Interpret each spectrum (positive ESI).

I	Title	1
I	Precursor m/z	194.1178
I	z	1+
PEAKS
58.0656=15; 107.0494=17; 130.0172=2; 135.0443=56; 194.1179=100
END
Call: Likely formula C11H16NO2 ([M]+, ion C11H16NO2+). Confidence 0.88. Elutes at 11.4 min.
Chance of each structure for C11H16NO2 [M]+: (4-carboxyphenyl)methyl-trimethylazanium, C[N+](C)(C)Cc1ccc(C(=O)O)cc1, p=0.57; (3-carboxyphenyl)methyl-trimethylazanium, C[N+](C)(C)Cc1cccc(C(=O)O)c1, p=0.06; not listed, p=0.37
Peak formulas, by exact mass: m/z 58.0656 C3H8N+; m/z 107.0494 C7H7O+ (C4H9NO lost); m/z 135.0443 C8H7O2+ (C3H9N lost); m/z 194.1179 C11H16NO2+ (precursor)

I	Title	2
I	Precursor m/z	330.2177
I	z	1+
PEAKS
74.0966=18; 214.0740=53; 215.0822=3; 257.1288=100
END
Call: Ion formula probably C19H28N3O2+. Confidence 0.51. Elutes at 12.1 min.
Peak formulas, by exact mass: m/z 74.0966 C4H12N+; m/z 214.0740 C12H10N2O2+•; m/z 257.1288 C15H17N2O2+ (C4H11N lost)

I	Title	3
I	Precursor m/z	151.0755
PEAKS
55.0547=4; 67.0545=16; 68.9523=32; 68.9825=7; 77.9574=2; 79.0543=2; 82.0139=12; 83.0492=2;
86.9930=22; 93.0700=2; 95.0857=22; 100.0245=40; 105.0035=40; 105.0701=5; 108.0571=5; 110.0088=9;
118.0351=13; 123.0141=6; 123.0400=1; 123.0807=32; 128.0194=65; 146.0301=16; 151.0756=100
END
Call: Ion formula probably C9H11O2+. Much of the strong signal is not assigned to this ion. Elutes at 12.2 min.

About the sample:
Organism or sample type: Eurotium cristatum
Project: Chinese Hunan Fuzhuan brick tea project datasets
